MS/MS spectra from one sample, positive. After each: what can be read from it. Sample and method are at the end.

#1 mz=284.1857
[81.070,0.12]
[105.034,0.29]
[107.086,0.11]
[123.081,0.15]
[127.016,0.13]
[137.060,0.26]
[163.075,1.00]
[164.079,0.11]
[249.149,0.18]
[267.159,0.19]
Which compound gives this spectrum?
Composition C15H26NO4+; not identified further. It comes off at 3.8 min.
Annotated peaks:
- m/z 267.159 C15H23O4+ (loss of NH3)
- m/z 249.149 C15H21O3+ (loss of H2O + NH3)
- m/z 137.060 C8H9O2+
- m/z 123.081 C8H11O+
- m/z 107.086 C8H11+
- m/z 105.034 C7H5O+
- m/z 81.070 C6H9+

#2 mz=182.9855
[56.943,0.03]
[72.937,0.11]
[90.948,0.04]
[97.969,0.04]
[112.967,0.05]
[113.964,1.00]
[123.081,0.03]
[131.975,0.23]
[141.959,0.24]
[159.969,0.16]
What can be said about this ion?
Reads as inorganic or metal-containing ion. It comes off at 3.8 min.

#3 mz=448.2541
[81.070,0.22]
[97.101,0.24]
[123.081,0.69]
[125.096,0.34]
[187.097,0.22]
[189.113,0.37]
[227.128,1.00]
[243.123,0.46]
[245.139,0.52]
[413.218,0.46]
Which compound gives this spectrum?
Tentative composition C21H38NO9+. It comes off at 3.8 min.
Annotated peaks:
- m/z 413.218 C21H33O8+ (loss of H2O + NH3)
- m/z 245.139 C12H21O5+
- m/z 243.123 C12H19O5+
- m/z 227.128 C12H19O4+
- m/z 189.113 C9H17O4+
- m/z 187.097 C9H15O4+
- m/z 125.096 C8H13O+
- m/z 123.081 C8H11O+
- m/z 97.101 C7H13+
- m/z 81.070 C6H9+

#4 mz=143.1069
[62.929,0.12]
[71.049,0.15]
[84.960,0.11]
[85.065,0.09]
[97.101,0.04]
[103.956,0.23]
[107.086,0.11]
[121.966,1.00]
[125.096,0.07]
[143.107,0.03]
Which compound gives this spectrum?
Composition C8H15O2+; not identified further. Much of the strong signal is not assigned to this ion. It comes off at 3.9 min.

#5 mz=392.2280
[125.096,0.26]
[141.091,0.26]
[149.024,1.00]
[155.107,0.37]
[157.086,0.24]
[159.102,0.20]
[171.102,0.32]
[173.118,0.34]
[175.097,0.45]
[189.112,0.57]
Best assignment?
Tentative composition C18H34NO8+. This spectrum alone may not be enough to confirm it. It comes off at 3.9 min.
Annotated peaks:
- m/z 189.112 C9H17O4+
- m/z 175.097 C8H15O4+
- m/z 173.118 C9H17O3+
- m/z 171.102 C9H15O3+
- m/z 159.102 C8H15O3+
- m/z 157.086 C8H13O3+
- m/z 155.107 C9H15O2+
- m/z 149.024 C8H5O3+
- m/z 141.091 C8H13O2+
- m/z 125.096 C8H13O+
Candidates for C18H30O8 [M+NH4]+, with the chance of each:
- 6-[6-(5-carboxypentanoyloxy)hexoxy]-6-oxohexanoic acid, O=C(O)CCCCC(=O)OCCCCCCOC(=O)CCCCC(=O)O (10%)
- 6-[4-(5-carboxypentanoyloxy)hexoxy]-6-oxohexanoic acid, CCC(CCCOC(=O)CCCCC(=O)O)OC(=O)CCCCC(=O)O (3%)
- other (87%)

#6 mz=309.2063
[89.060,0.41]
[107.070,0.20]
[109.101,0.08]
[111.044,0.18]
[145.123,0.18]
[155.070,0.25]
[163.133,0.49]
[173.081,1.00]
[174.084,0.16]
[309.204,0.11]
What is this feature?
Composition C18H29O4+; not identified further. This scan alone may not settle the call. It comes off at 3.9 min.
Annotated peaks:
- m/z 309.204 precursor
- m/z 173.081 C8H13O4+
- m/z 163.133 C8H19O3+
- m/z 155.070 C8H11O3+
- m/z 145.123 C8H17O2+
- m/z 111.044 C6H7O2+
- m/z 109.101 C8H13+
- m/z 107.070 C4H11O3+

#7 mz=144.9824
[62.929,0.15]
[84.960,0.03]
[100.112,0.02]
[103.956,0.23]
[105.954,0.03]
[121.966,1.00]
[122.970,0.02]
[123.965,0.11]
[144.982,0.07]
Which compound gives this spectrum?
Reads as inorganic or metal-containing ion. It comes off at 3.9 min.

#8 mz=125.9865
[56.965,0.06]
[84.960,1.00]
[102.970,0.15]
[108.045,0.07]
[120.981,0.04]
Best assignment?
Reads as calcium adduct ion (CaC3H4NO2+). It comes off at 3.9 min.

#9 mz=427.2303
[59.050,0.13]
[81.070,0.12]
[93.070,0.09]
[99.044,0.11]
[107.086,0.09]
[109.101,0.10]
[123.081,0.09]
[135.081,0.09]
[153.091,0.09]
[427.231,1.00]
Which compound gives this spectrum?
Tentative composition C20H36NaO8+. This scan alone may not settle the call. It comes off at 3.9 min.
Annotated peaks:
- m/z 427.231 precursor
- m/z 153.091 C9H13O2+
- m/z 135.081 C9H11O+
- m/z 123.081 C8H11O+
- m/z 109.101 C8H13+
- m/z 107.086 C8H11+
- m/z 99.044 C5H7O2+
- m/z 93.070 C7H9+
- m/z 81.070 C6H9+
- m/z 59.050 C3H7O+

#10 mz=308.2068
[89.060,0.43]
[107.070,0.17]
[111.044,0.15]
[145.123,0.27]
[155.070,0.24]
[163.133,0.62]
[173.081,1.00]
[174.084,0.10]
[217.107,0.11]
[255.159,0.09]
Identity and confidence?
Composition C14H30NO6+; not identified further. It comes off at 3.9 min.
Annotated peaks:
- m/z 255.159 C14H23O4+ (loss of 2 H2O + NH3)
- m/z 163.133 C8H19O3+
- m/z 155.070 C8H11O3+
- m/z 145.123 C8H17O2+
- m/z 111.044 C6H7O2+
- m/z 107.070 C4H11O3+
- m/z 89.060 C4H9O2+

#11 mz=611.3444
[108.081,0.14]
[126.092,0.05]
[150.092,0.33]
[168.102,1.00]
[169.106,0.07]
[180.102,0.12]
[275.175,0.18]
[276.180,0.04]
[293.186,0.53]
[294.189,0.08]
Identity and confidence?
Tentative composition C33H47N4O7+. Class: Tetrapyrroles and derivatives. It comes off at 3.9 min.
Annotated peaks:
- m/z 293.186 C16H25N2O3+
- m/z 275.175 C16H23N2O2+
- m/z 180.102 C10H14NO2+
- m/z 168.102 C9H14NO2+
- m/z 150.092 C9H12NO+
- m/z 126.092 C7H12NO+
- m/z 108.081 C7H10N+

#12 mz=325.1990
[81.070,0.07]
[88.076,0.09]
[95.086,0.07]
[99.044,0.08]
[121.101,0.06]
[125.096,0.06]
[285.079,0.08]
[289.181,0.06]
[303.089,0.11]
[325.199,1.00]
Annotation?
Ion C16H30NaO5+, likely [M+Na]+ of C16H30O5; structure open. Another ion of the same compound would help confirm this. It comes off at 3.9 min.
Annotated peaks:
- m/z 325.199 precursor
- m/z 125.096 C8H13O+
- m/z 121.101 C9H13+
- m/z 99.044 C5H7O2+
- m/z 95.086 C7H11+
- m/z 81.070 C6H9+

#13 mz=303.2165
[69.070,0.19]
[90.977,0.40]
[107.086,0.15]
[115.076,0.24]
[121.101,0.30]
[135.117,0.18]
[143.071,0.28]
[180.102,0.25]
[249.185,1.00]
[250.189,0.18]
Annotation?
A weak lead: FA 16:1;O3, C16H30O5, [M+H]+. It comes off at 3.9 min.
Annotated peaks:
- m/z 249.185 C16H25O2+ (loss of 3 H2O)
- m/z 143.071 C7H11O3+
- m/z 135.117 C10H15+
- m/z 121.101 C9H13+
- m/z 115.076 C6H11O2+
- m/z 107.086 C8H11+
- m/z 69.070 C5H9+

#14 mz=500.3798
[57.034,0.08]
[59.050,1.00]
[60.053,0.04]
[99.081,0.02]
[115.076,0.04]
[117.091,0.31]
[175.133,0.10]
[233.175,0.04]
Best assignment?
Likely PPG (8), CC(O)COC(C)COC(C)COC(C)COC(C)COC(C)COC(C)COC(C)CO (C24H50O9, [M+NH4]+). Class: Organooxygen compounds. It comes off at 4.0 min.
Annotated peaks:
- m/z 233.175 C12H25O4+
- m/z 175.133 C9H19O3+
- m/z 117.091 C6H13O2+
- m/z 59.050 C3H7O+
- m/z 57.034 C3H5O+
Candidates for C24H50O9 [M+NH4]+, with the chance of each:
- PPG (8), CC(O)COC(C)COC(C)COC(C)COC(C)COC(C)COC(C)COC(C)CO (72%)
- CC(O)COC(C)COC(C)COC(C)COCC(C)OCC(C)OCC(C)OCC(C)O (6%)
- other (22%)

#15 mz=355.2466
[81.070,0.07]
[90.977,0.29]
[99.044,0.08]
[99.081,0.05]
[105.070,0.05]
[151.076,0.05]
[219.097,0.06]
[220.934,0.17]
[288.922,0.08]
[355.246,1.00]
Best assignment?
Composition C18H36NaO5+; not identified further. Another ion of the same compound would help confirm this. It comes off at 4.0 min.

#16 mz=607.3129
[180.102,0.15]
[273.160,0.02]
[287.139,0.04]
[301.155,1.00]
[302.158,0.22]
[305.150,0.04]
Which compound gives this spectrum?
Tentative composition C33H43N4O7+. Class: Tetrapyrroles and derivatives. It comes off at 4.0 min.
Annotated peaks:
- m/z 305.150 C16H21N2O4+
- m/z 301.155 C17H21N2O3+
- m/z 287.139 C16H19N2O3+
- m/z 180.102 C10H14NO2+

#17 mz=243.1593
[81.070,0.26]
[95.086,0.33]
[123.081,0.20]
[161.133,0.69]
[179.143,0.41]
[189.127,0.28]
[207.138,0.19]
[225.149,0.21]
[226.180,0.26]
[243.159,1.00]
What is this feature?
Neutral losses: H2O to 225.149, 2 H2O to 207.138, 3 H2O to 189.127, CH2O2 + H2O to 179.143. Small ions: 123.081 C8H11O+, 95.086 C7H11+, 81.070 C6H9+. No formula scored well. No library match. It comes off at 4.0 min.

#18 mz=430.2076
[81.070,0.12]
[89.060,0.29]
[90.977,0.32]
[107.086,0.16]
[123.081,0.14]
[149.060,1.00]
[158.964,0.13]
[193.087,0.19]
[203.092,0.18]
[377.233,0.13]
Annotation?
Ion C20H32NO9+, likely [M+NH4]+ of C20H28O9; structure open. It comes off at 4.0 min.
Annotated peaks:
- m/z 203.092 C9H15O5+
- m/z 193.087 C11H13O3+
- m/z 149.060 C9H9O2+
- m/z 123.081 C8H11O+
- m/z 107.086 C8H11+
- m/z 89.060 C4H9O2+
- m/z 81.070 C6H9+

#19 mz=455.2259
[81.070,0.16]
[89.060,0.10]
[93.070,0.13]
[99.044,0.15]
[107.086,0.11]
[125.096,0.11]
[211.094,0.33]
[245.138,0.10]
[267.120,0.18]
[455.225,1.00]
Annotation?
Tentative composition C21H36NaO9+. It comes off at 4.0 min.
Annotated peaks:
- m/z 455.225 precursor
- m/z 267.120 C12H20NaO5+
- m/z 245.138 C12H21O5+
- m/z 211.094 C9H16NaO4+
- m/z 125.096 C8H13O+
- m/z 107.086 C8H11+
- m/z 99.044 C5H7O2+
- m/z 93.070 C7H9+
- m/z 89.060 C4H9O2+
- m/z 81.070 C6H9+

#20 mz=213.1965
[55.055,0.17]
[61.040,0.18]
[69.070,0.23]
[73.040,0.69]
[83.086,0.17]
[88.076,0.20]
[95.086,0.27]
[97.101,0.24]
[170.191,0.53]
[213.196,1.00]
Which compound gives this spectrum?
Ion C12H25N2O+, likely [M+H]+ of C12H24N2O; structure open. It comes off at 4.0 min.
Annotated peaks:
- m/z 213.196 precursor
- m/z 170.191 C11H24N+ (loss of HNCO)
- m/z 97.101 C7H13+
- m/z 95.086 C7H11+
- m/z 88.076 C4H10NO+
- m/z 83.086 C6H11+
- m/z 73.040 C2H5N2O+
- m/z 69.070 C5H9+
- m/z 55.055 C4H7+
Candidates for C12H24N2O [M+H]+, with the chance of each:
- C=CCCCCCCCCCNC(N)=O (in silico) (20%)
- other (80%)

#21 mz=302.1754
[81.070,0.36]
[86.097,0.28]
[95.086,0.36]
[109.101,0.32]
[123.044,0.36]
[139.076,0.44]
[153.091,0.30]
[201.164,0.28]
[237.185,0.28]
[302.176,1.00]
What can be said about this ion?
Ion C18H24NO3+, likely [M+H]+ of C18H23NO3; structure open. It comes off at 4.0 min.
Annotated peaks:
- m/z 302.176 precursor
- m/z 201.164 C15H21+
- m/z 153.091 C9H13O2+
- m/z 139.076 C8H11O2+
- m/z 123.044 C7H7O2+
- m/z 109.101 C8H13+
- m/z 95.086 C7H11+
- m/z 86.097 C5H12N+
- m/z 81.070 C6H9+
Candidates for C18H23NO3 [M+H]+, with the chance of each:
- O=C(C=CC=CCCc1ccc(O)c(O)c1)N1CCCCC1 (in silico) (21%)
- other (79%)

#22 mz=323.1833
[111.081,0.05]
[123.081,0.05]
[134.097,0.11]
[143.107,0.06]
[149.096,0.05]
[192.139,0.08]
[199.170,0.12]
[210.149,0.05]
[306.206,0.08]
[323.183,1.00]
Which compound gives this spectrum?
Ion C16H28NaO5+, likely [M+Na]+ of C16H28O5; structure open. Another ion of the same compound would help confirm this. It comes off at 4.1 min.
Annotated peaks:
- m/z 323.183 precursor
- m/z 199.170 C12H23O2+
- m/z 149.096 C10H13O+
- m/z 143.107 C8H15O2+
- m/z 123.081 C8H11O+
- m/z 111.081 C7H11O+

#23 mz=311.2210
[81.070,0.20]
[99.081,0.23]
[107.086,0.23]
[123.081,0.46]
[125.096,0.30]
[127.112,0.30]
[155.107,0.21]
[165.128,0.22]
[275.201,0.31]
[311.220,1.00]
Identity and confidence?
Neutral losses: 2 H2O to 275.201. Candidate ion formulas, none certain: C18H31O4+, score 0.84. If C18H31O4+: fragment formulas: 275.201 C18H27O2+, 165.128 C11H17O+, 155.107 C9H15O2+, 127.112 C8H15O+, 125.096 C8H13O+, 123.081 C8H11O+, 107.086 C8H11+, 99.081 C6H11O+, 81.070 C6H9+. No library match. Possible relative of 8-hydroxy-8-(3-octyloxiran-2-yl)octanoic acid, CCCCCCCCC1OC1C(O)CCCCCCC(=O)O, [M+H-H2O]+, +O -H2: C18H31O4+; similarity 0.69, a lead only. It comes off at 4.1 min.

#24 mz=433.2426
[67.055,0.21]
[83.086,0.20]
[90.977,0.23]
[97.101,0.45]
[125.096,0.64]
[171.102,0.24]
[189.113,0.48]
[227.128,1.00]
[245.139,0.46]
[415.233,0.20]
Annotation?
Tentative composition C21H37O9+. It comes off at 4.1 min.
Annotated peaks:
- m/z 415.233 C21H35O8+ (loss of H2O)
- m/z 245.139 C12H21O5+
- m/z 227.128 C12H19O4+
- m/z 189.113 C9H17O4+
- m/z 171.102 C9H15O3+
- m/z 125.096 C8H13O+
- m/z 97.101 C7H13+
- m/z 83.086 C6H11+
- m/z 67.055 C5H7+

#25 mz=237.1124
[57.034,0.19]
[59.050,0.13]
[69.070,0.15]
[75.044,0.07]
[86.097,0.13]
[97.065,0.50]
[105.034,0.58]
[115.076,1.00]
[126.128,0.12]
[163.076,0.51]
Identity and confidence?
Small ions: 115.076 C6H11O2+, 97.065 C6H9O+, 86.097 C5H12N+, 75.044 C3H7O2+, 69.070 C5H9+, 59.050 C3H7O+, 57.034 C3H5O+. No formula scored well. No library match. It comes off at 4.1 min.

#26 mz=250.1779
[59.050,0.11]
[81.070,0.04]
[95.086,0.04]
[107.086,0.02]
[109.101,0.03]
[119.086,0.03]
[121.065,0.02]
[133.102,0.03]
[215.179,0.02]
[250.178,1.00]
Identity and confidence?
[M+Na]+ of C13H25NO2; a weak lead is 13-aminotridec-8-enoic acid, NCCCCC=CCCCCCCC(=O)O or something close to it. Class: Fatty Acyls. Another ion of the same compound would help confirm this. It comes off at 4.1 min.
Annotated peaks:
- m/z 250.178 precursor
- m/z 133.102 C10H13+
- m/z 121.065 C8H9O+
- m/z 119.086 C9H11+
- m/z 109.101 C8H13+
- m/z 107.086 C8H11+
- m/z 95.086 C7H11+
- m/z 81.070 C6H9+
- m/z 59.050 C3H7O+

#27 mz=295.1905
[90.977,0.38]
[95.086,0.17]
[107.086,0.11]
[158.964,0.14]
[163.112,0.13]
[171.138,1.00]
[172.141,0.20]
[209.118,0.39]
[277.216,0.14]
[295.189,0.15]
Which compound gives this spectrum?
Ion C17H27O4+, likely [M+H]+ of C17H26O4; structure open. It comes off at 4.1 min.
Annotated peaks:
- m/z 295.189 precursor
- m/z 209.118 C12H17O3+ (loss of C5H10O)
- m/z 171.138 C10H19O2+
- m/z 163.112 C11H15O+
- m/z 107.086 C8H11+
- m/z 95.086 C7H11+

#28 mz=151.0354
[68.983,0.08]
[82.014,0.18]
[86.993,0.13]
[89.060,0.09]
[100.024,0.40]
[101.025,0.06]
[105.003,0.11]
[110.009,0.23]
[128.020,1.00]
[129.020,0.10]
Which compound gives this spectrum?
Reads as magnesium adduct ion (MgC5H7N2O2+). It comes off at 4.1 min.

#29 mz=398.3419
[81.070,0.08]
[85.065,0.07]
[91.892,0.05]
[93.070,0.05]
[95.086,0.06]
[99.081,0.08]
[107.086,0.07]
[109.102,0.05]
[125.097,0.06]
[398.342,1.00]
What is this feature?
Tentative composition C27H44NO+. It comes off at 4.2 min.
Annotated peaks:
- m/z 398.342 precursor
- m/z 125.097 C8H13O+
- m/z 109.102 C8H13+
- m/z 107.086 C8H11+
- m/z 99.081 C6H11O+
- m/z 95.086 C7H11+
- m/z 93.070 C7H9+
- m/z 85.065 C5H9O+
- m/z 81.070 C6H9+

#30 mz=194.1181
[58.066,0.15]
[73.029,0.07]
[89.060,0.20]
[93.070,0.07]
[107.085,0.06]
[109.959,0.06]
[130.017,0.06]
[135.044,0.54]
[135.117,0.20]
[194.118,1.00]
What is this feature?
Tentative composition C11H16NO2+. It comes off at 4.2 min.
Annotated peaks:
- m/z 194.118 precursor
- m/z 135.117 C10H15+ (loss of CHNO2)
- m/z 135.044 C8H7O2+ (loss of C3H9N)
- m/z 107.085 C8H11+ (loss of C3H5NO2)
- m/z 93.070 C7H9+
- m/z 73.029 C3H5O2+
- m/z 58.066 C3H8N+
Candidates, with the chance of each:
- (3-carboxyphenyl)methyl-trimethylazanium, C[N+](C)(C)Cc1cccc(C(=O)O)c1 as [M]+ (34%)
- (4-carboxyphenyl)methyl-trimethylazanium, C[N+](C)(C)Cc1ccc(C(=O)O)cc1 as [M]+ (12%)
- 1,3-Benzodioxolylbutanamine, CCC(N)Cc1ccc2c(c1)OCO2 as [M+H]+ (5%)
- other (49%)

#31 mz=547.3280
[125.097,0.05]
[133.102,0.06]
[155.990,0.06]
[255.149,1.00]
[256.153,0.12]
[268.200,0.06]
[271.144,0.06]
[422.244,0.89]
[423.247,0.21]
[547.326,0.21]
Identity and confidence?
Ion C32H43N4O4+, likely [M+H]+ of C32H42N4O4; structure open. Class: Tetrapyrroles and derivatives. It comes off at 4.2 min.
Annotated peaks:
- m/z 547.326 precursor
- m/z 422.244 C25H32N3O3+
- m/z 271.144 C16H19N2O2+
- m/z 255.149 C16H19N2O+
- m/z 133.102 C10H13+
- m/z 125.097 C8H13O+

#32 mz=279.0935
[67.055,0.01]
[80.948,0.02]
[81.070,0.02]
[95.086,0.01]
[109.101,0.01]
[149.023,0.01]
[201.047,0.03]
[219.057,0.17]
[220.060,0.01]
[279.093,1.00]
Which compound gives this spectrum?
Tentative composition C18H16OP+. It comes off at 4.2 min.

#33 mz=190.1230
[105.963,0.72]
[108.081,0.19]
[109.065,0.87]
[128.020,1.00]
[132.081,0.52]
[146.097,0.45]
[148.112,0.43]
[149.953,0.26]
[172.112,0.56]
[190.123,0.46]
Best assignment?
Ion C12H16NO+, likely [M+H]+ of C12H15NO; structure open. It comes off at 4.2 min.
Annotated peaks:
- m/z 190.123 precursor
- m/z 172.112 C12H14N+ (loss of H2O)
- m/z 148.112 C10H14N+ (loss of C2H2O)
- m/z 146.097 C10H12N+ (loss of C2H4O)
- m/z 132.081 C9H10N+ (loss of C3H6O)
- m/z 109.065 C7H9O+ (loss of C5H7N)
- m/z 108.081 C7H10N+ (loss of C5H6O)
Candidates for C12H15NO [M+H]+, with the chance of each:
- 4-(4-methylanilino)pent-3-en-2-one, CC(=O)C=C(C)Nc1ccc(C)cc1 (7%)
- 4-(3-methylanilino)pent-3-en-2-one, CC(=O)C=C(C)Nc1cccc(C)c1 (3%)
- other (90%)

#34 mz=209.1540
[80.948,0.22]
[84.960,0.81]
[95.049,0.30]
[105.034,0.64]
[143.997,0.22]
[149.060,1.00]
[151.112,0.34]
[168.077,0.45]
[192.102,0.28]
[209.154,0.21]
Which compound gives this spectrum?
Composition C13H21O2+; not identified further. This scan alone may not settle the call. Much of the strong signal is not assigned to this ion. It comes off at 4.3 min.

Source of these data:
Species: Homo sapiens
Acquired on: Q Exactive
Study design: Untargeted LC-MS metabolomics of human stool samples from an Alzheimer's disease research center cohort.
Material: stool
Project: U19 Stanford ADRC Samples
Tags: metabolomics, stool samples
